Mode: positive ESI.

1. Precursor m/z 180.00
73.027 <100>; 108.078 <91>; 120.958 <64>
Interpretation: Likely inorganic or metal-containing ion. This scan alone may not settle the call. (p = 0.78). RT 11.4 min.

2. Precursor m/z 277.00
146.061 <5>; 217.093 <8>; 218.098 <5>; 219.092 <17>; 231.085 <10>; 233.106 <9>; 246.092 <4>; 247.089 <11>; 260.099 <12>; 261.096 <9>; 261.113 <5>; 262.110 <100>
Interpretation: Likely inorganic or metal-containing ion. This scan alone may not settle the call. (p = 0.78). RT 11.7 min.

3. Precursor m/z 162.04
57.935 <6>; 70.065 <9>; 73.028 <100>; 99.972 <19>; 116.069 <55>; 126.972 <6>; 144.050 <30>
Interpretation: Formula: undetermined. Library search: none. RT 11.3 min.

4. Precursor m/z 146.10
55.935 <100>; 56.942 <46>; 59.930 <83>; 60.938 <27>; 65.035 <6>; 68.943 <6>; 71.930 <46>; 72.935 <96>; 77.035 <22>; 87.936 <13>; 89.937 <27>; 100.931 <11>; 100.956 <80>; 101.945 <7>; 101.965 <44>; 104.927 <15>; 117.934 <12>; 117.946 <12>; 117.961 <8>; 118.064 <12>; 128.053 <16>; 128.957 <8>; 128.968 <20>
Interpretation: Likely inorganic or metal-containing ion. (p = 0.80). RT 11.7 min.

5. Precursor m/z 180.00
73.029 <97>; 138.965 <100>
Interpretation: Likely inorganic or metal-containing ion. This scan alone may not settle the call. (p = 0.78). RT 11.6 min.

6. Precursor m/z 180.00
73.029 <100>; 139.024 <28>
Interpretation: Likely inorganic or metal-containing ion. This scan alone may not settle the call. (p = 0.78). RT 11.5 min.

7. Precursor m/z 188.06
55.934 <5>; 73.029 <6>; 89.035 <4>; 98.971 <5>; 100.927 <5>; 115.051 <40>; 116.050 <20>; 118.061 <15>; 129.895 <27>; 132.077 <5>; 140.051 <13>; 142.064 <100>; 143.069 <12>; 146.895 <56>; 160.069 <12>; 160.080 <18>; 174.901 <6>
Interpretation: Likely inorganic or metal-containing ion. This scan alone may not settle the call. (p = 0.78). RT 11.6 min.

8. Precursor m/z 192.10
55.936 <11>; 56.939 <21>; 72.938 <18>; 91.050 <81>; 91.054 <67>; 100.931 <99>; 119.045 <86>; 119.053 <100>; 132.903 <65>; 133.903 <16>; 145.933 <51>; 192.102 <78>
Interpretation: Likely inorganic or metal-containing ion. This scan alone may not settle the call. (p = 0.78). RT 11.3 min.

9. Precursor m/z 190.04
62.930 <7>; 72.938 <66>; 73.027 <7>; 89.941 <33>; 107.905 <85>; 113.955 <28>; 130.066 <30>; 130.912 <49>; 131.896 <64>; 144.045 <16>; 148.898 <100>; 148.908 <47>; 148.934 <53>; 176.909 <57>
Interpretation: Likely inorganic or metal-containing ion. (p = 0.80). RT 11.4 min.

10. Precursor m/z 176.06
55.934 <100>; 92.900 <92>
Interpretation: Likely inorganic or metal-containing ion. This scan alone may not settle the call. (p = 0.78). RT 11.3 min.

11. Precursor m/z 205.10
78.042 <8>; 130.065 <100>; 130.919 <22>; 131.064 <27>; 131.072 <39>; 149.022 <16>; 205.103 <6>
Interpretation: Likely inorganic or metal-containing ion. This scan alone may not settle the call. (p = 0.78). RT 11.5 min.

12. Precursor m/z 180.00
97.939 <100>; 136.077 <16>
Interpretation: Likely inorganic or metal-containing ion. This scan alone may not settle the call. (p = 0.78). RT 11.7 min.

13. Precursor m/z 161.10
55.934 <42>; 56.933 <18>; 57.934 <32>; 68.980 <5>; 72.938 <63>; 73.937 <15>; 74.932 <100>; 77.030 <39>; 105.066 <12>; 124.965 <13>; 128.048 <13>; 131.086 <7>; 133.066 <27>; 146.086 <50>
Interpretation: Likely inorganic or metal-containing ion. This scan alone may not settle the call. (p = 0.78). RT 11.5 min.

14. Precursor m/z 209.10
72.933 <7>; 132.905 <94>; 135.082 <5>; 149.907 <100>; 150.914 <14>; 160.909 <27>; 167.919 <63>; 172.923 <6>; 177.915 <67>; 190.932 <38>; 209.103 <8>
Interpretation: Likely inorganic or metal-containing ion. (p = 0.80). RT 11.6 min.

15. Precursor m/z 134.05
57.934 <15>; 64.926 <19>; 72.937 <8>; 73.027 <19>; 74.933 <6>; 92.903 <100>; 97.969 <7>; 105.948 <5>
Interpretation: Likely inorganic or metal-containing ion. This scan alone may not settle the call. (p = 0.78). RT 11.3 min.

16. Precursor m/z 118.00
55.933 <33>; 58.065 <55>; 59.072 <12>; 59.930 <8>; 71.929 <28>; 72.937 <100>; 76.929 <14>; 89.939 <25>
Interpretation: Likely inorganic or metal-containing ion. (p = 0.80). RT 11.7 min.

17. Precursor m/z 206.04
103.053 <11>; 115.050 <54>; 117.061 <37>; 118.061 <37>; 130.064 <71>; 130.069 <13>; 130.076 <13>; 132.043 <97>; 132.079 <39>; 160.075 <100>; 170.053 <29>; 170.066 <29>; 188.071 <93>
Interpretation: Likely inorganic or metal-containing ion. This scan alone may not settle the call. (p = 0.78). RT 11.4 min.

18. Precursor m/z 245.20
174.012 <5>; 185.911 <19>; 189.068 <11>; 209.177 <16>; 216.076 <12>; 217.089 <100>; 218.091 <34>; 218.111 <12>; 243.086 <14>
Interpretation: Likely inorganic or metal-containing ion. This scan alone may not settle the call. (p = 0.78). RT 11.7 min.

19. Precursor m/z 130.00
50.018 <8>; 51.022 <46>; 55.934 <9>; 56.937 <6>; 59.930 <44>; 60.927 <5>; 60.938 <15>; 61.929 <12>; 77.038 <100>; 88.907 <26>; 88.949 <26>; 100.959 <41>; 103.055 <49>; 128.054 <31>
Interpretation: Likely inorganic or metal-containing ion. This scan alone may not settle the call. (p = 0.78). RT 11.6 min.

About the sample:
Acquired on: ABI Sciex 5600 TripleTOF
Preparation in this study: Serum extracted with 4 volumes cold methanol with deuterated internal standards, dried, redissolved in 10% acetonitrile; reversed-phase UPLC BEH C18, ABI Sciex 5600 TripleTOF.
Run type: standard
This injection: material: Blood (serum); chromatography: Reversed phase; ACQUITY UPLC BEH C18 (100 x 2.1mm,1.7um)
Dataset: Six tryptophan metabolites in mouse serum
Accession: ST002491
